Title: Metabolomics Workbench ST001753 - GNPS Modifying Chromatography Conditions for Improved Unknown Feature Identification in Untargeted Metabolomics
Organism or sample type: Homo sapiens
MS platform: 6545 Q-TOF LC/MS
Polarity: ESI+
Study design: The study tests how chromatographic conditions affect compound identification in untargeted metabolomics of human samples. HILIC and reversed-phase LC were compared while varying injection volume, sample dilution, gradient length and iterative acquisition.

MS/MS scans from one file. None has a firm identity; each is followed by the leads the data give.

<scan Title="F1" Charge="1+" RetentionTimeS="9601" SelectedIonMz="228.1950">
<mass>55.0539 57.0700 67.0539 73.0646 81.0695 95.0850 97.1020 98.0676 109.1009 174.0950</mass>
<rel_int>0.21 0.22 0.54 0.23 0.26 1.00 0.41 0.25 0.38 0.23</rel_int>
<ion>"C4H7+ loss of C9H19NO2" "C4H9+ loss of C9H17NO2" "C5H7+ loss of C8H19NO2" "C4H9O+ loss of C9H17NO" "C6H9+ loss of C7H17NO2" "C7H11+ loss of C6H15NO2" "C7H13+ loss of C6H13NO2" "" "C8H13+ loss of C5H13NO2" ""</ion>
</scan>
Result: Likely formula C13H25NO2 ([M+H]+, ion C13H26NO2+). Class: Fatty Acyls. This scan alone may not settle the call. Estimated probability 0.76.
Candidates for C13H25NO2 [M+H]+, with the chance of each: 13-aminotridec-8-enoic acid, NCCCCC=CCCCCCCC(=O)O: 0.12 | none of these: 0.88

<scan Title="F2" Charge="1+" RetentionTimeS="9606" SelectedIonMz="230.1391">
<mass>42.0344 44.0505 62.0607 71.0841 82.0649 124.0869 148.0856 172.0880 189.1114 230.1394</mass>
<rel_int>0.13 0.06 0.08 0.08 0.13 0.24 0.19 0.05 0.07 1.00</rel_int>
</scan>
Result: Ion formula probably C12H16N5+. The call may need more than this one scan.

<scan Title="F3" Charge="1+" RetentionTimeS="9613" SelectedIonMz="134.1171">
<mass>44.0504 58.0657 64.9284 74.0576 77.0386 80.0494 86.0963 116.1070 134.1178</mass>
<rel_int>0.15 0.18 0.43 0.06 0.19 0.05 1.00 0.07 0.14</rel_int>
<ion>"C2H6N+ loss of C4H10O2" "C3H8N+ loss of C3H8O2" "" "" "" "" "C5H12N+ loss of CH4O2" "C6H14NO+ loss of H2O" "C6H16NO2+ (precursor)"</ion>
</scan>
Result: Likely formula C6H15NO2 ([M+H]+, ion C6H16NO2+). Estimated probability 0.89.

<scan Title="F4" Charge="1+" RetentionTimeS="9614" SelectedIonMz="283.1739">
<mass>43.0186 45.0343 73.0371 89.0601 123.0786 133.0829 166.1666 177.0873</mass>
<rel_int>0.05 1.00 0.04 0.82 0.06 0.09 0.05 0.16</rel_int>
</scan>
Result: Formula candidates: C12H27O7+ 0.70. The first would be C12H26O7 as [M+H]+. Under C12H27O7+: fragments: 89.0601 C4H9O2+, 45.0343 C2H5O+, 43.0186 C2H3O+. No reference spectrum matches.

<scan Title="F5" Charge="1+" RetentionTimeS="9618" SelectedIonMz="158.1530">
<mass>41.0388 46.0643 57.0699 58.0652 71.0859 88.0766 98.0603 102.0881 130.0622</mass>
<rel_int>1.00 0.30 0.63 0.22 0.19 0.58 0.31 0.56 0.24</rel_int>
<ion>"C3H5+ loss of C6H15NO" "C2H8N+ loss of C7H12O" "C4H9+ loss of C5H11NO" "C3H8N+ loss of C6H12O" "C5H11+ loss of C4H9NO" "C4H10NO+ loss of C5H10" "" "" ""</ion>
</scan>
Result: Likely formula C9H19NO ([M+H]+, ion C9H20NO+). Estimated probability 0.87.
Candidates for C9H19NO [M+H]+, with the chance of each: Nonanamide, CCCCCCCCC(N)=O: 0.14 | none of these: 0.86

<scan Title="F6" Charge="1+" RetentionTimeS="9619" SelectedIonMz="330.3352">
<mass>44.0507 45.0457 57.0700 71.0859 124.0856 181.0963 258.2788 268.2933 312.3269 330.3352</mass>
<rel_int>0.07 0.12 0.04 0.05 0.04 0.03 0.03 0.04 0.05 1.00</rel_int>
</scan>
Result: Fragments with one fitting formula: 71.0859 C5H11+, 57.0700 C4H9+. Formula: undetermined. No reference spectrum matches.

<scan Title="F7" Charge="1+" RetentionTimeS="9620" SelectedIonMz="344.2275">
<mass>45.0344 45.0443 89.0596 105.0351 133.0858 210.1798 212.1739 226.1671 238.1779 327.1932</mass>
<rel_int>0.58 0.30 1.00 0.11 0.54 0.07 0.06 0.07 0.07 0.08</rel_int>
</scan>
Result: Fragments with one fitting formula: 89.0596 C4H9O2+, 45.0344 C2H5O+. Formula: undetermined. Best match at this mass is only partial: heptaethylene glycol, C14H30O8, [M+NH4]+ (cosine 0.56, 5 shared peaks).

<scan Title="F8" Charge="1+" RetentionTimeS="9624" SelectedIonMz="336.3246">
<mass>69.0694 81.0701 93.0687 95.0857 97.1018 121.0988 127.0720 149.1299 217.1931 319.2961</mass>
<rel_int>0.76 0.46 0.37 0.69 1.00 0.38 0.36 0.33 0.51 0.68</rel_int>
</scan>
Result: A weak lead: FA 22:2 amide, C22H41NO, [M+H]+.

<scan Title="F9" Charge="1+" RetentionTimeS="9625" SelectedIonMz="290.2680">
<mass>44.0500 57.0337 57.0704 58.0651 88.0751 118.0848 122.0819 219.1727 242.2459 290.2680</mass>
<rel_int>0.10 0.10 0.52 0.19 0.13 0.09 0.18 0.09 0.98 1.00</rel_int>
<ion>"C2H6N+" "C3H5O+" "C4H9+" "C3H8N+" "C4H10NO+" "" "C4H12NO3+ loss of C12H24" "" "" "C16H36NO3+ (precursor)"</ion>
</scan>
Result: Composition C16H36NO3+; not identified further. Class: Organonitrogen compounds. Estimated probability 1.00.

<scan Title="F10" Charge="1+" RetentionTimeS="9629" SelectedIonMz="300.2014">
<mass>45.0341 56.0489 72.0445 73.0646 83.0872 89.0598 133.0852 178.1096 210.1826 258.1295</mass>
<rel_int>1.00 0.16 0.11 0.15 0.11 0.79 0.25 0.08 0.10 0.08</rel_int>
<ion>"C2H5O+" "" "" "C4H9O+" "" "C4H9O2+ from *CCOCCO" "C6H13O3+ from *CCOCCOCCO" "" "" ""</ion>
</scan>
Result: [M+NH4]+ of C12H26O7, probably Hexaethylene glycol, OCCOCCOCCOCCOCCOCCO. Estimated probability 0.87.
Candidates for C12H26O7 [M+NH4]+, with the chance of each: Hexaethylene glycol, OCCOCCOCCOCCOCCOCCO: 0.87 | none of these: 0.13

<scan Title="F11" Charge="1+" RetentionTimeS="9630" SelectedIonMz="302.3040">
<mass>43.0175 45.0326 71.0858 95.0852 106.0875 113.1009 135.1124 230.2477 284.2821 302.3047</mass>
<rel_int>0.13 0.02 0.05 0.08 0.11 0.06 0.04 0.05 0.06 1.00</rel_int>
<ion>"C2H3O+" "C2H5O+" "C5H11+" "C7H11+" "" "" "" "C14H32NO+ loss of C4H8O" "" "C18H40NO2+ (precursor)"</ion>
</scan>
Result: Composition C18H40NO2+; not identified further. Estimated probability 0.95.

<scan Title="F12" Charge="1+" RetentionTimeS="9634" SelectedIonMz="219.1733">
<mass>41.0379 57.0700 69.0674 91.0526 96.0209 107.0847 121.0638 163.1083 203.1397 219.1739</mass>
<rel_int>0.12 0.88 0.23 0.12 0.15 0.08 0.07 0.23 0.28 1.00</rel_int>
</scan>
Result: Ion formula probably C15H23O+. The call may need more than this one scan.

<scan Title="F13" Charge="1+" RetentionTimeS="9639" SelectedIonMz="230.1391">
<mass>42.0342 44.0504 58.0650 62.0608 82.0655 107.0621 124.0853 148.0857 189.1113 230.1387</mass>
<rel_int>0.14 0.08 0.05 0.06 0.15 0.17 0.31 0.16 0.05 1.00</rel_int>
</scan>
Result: Ion formula probably C12H16N5+. The call may need more than this one scan.

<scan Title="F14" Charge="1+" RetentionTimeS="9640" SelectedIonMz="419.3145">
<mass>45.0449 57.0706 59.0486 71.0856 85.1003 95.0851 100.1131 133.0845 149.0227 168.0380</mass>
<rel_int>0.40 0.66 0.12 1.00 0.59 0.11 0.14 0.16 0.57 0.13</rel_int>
<ion>"" "C4H9+" "C3H7O+" "C5H11+" "C6H13+" "C7H11+" "" "" "C8H5O3+" ""</ion>
</scan>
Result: Ion formula probably C26H43O4+. The call may need more than this one scan. Estimated probability 0.68.

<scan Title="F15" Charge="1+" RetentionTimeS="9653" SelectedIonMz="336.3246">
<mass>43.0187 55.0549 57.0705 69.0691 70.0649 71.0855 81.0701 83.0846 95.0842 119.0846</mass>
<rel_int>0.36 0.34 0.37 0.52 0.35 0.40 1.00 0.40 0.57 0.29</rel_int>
<ion>"C2H3O+" "C4H7+" "C4H9+" "C5H9+" "C4H8N+" "C5H11+" "C6H9+" "C6H11+" "" "C9H11+"</ion>
</scan>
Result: Ion formula probably C22H42NO+. Estimated probability 0.59.

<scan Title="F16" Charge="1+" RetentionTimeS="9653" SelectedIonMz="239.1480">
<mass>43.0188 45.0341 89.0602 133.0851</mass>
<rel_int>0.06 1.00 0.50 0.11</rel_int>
<ion>"" "C2H5O+ loss of C8H18O5" "C4H9O2+ loss of C6H14O4" "C6H13O3+ loss of C4H10O3"</ion>
</scan>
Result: [M+H]+ of C10H22O6; best candidate, uncertain: pentaethylene glycol, OCCOCCOCCOCCOCCO. Class: Organooxygen compounds. Estimated probability 0.66.
Candidates for C10H22O6 [M+H]+, with the chance of each: pentaethylene glycol, OCCOCCOCCOCCOCCO: 0.66 | none of these: 0.34

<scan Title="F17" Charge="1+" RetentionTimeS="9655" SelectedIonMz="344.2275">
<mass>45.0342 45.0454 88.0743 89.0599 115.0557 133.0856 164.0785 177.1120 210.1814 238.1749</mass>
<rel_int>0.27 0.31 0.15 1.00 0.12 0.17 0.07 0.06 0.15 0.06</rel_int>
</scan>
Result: Fragments with one fitting formula: 89.0599 C4H9O2+, 45.0342 C2H5O+. Formula: undetermined. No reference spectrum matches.

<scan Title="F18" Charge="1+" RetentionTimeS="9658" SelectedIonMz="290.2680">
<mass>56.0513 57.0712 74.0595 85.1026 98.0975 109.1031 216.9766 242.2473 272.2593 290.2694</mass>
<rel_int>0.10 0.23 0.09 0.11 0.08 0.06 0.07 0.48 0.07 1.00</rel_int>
<ion>"" "" "C3H8NO+" "" "" "" "" "C15H32NO+ loss of CH4O2" "C16H34NO2+ loss of H2O" "C16H36NO3+ (precursor)"</ion>
</scan>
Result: Ion formula probably C16H36NO3+. The call may need more than this one scan. Estimated probability 0.66.
Candidates for C16H35NO3 [M+H]+, with the chance of each: N,N-bis(2-hydroxyethyl)dodecan-1-amine oxide, CCCCCCCCCCCC[N+]([O-])(CCO)CCO: 0.34 | none of these: 0.66

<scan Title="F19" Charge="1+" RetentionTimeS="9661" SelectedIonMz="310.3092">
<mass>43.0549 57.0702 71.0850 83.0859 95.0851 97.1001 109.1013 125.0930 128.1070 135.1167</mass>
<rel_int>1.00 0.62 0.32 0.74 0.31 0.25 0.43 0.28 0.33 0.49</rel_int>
<ion>"C3H7+" "C4H9+" "C5H11+" "C6H11+" "C7H11+" "C7H13+" "C8H13+" "" "C7H14NO+ loss of C13H26" "C10H15+ loss of C10H25NO"</ion>
</scan>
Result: A weak lead: FA 20:1 amide, C20H39NO, [M+H]+. Estimated probability 0.58.

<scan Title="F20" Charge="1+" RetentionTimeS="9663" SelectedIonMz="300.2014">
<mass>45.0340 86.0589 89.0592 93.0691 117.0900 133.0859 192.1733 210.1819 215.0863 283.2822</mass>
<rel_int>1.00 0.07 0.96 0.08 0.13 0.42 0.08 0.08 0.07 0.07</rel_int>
<ion>"C2H5O+" "" "C4H9O2+ from *CCOCCO" "C7H9+" "C6H13O2+ loss of C6H17NO5" "C6H13O3+ from *CCOCCOCCO" "" "" "" ""</ion>
</scan>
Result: [M+NH4]+ of C12H26O7, probably Hexaethylene glycol, OCCOCCOCCOCCOCCOCCO. Estimated probability 0.87.
Candidates for C12H26O7 [M+NH4]+, with the chance of each: Hexaethylene glycol, OCCOCCOCCOCCOCCOCCO: 0.87 | none of these: 0.13

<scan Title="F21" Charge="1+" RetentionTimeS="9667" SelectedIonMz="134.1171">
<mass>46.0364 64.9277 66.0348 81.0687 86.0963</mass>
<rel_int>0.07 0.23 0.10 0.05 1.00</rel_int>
<ion>"" "" "" "" "C5H12N+ loss of CH4O2"</ion>
</scan>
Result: Likely formula C6H15NO2 ([M+H]+, ion C6H16NO2+). This scan alone may not settle the call. Estimated probability 0.89.

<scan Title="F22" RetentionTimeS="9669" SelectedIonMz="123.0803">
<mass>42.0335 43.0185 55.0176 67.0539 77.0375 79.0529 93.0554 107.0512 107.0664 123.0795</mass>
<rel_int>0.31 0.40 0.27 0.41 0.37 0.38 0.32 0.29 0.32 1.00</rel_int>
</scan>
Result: Composition C8H11O+; not identified further.

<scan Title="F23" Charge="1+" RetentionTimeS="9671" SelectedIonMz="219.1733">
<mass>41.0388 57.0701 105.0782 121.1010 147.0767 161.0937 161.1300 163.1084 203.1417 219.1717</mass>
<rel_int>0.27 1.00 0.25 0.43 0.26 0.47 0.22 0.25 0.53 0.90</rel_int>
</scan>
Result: Fragments with one fitting formula: 121.1010 C9H13+, 57.0701 C4H9+, 41.0388 C3H5+. Formula: undetermined. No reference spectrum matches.

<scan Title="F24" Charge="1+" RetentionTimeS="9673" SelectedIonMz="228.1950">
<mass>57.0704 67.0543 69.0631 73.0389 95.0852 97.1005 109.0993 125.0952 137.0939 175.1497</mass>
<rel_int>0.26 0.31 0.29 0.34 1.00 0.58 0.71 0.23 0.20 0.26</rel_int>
<ion>"C4H9+ loss of C9H17NO2" "C5H7+ loss of C8H19NO2" "" "" "C7H11+ loss of C6H15NO2" "C7H13+ loss of C6H13NO2" "" "C8H13O+ loss of C5H13NO" "" ""</ion>
</scan>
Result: Tentatively 1-(heptan-2-ylamino)cyclopentane-1-carboxylic acid, CCCCCC(C)NC1(C(=O)O)CCCC1 or a related isomer (C13H25NO2, [M+H]+). Estimated probability 0.58.
Candidates for C13H25NO2 [M+H]+, with the chance of each: 1-(heptan-2-ylamino)cyclopentane-1-carboxylic acid, CCCCCC(C)NC1(C(=O)O)CCCC1: 0.43 | none of these: 0.57

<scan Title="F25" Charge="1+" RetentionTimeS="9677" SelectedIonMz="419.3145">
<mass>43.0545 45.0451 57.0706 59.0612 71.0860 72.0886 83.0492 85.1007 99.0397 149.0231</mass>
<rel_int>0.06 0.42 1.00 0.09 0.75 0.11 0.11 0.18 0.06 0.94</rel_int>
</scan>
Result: Fragments with one fitting formula: 85.1007 C6H13+, 71.0860 C5H11+, 59.0612 C2H7N2+, 57.0706 C4H9+, 43.0545 C3H7+. Formula: undetermined. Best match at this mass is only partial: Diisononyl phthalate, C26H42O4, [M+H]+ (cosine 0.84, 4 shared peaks).

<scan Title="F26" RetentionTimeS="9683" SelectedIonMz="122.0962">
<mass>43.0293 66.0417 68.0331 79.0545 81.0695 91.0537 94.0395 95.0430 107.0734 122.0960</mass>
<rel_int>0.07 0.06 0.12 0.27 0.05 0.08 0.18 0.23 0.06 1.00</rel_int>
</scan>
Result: Likely formula C8H11N ([M+H]+, ion C8H12N+).

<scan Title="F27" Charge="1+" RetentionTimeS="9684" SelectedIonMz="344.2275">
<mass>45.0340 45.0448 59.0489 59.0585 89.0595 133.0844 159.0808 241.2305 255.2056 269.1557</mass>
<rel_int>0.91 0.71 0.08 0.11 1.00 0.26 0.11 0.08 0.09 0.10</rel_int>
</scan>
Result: Fragments with one fitting formula: 89.0595 C4H9O2+, 59.0489 C3H7O+, 45.0340 C2H5O+. Formula: undetermined. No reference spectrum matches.

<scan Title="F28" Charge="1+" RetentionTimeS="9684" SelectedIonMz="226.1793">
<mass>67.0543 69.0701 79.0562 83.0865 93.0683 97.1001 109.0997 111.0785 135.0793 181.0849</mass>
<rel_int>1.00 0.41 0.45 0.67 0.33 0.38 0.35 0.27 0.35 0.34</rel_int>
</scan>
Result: Composition C13H24NO2+; not identified further.

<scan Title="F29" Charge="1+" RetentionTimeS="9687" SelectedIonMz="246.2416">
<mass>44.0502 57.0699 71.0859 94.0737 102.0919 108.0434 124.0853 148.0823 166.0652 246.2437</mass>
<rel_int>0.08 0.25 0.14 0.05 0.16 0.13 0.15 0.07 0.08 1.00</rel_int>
<ion>"C2H6N+" "C4H9+ loss of C10H23NO2" "C5H11+ loss of C9H21NO2" "" "C5H12NO+ loss of C9H20O" "" "" "" "" "C14H32NO2+ (precursor)"</ion>
</scan>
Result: Ion formula probably C14H32NO2+. Estimated probability 0.79.

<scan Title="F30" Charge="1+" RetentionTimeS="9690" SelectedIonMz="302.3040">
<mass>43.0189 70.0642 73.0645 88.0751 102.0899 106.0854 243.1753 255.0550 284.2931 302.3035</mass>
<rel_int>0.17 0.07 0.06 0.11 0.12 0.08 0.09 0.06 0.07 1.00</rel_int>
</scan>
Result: Composition C18H40NO2+; not identified further.
